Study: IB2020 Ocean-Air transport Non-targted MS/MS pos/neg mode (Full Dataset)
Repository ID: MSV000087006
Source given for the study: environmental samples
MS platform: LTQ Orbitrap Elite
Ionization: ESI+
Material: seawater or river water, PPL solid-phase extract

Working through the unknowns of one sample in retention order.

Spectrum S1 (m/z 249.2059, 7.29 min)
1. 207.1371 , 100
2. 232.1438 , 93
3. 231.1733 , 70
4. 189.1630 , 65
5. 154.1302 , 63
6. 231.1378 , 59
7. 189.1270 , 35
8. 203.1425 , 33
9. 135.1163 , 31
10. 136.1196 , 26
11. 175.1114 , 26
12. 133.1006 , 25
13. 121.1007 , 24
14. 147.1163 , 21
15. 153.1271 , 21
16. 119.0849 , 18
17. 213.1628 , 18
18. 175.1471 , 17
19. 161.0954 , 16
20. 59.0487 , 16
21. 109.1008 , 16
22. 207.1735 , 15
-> Tentative composition C13H29O4+. This spectrum alone may not be enough to confirm it.

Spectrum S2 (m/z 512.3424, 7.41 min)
1. 131.0695 , 100 [C6H11O3+]
2. 59.0486 , 14 [C3H7O+]
3. 103.0746 , 12 [C5H11O2+]
4. 115.0745 , 9 [C6H11O2+]
-> Tentative composition C24H50NO10+. (p = 0.64)

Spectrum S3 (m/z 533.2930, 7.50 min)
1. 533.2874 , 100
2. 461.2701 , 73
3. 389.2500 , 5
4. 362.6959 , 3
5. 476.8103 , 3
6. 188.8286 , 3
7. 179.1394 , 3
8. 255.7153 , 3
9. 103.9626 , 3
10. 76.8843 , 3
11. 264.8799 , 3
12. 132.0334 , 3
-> Candidate ion formulas, none certain: C24H46NaO11+ (score 0.31, explains 47%). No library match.
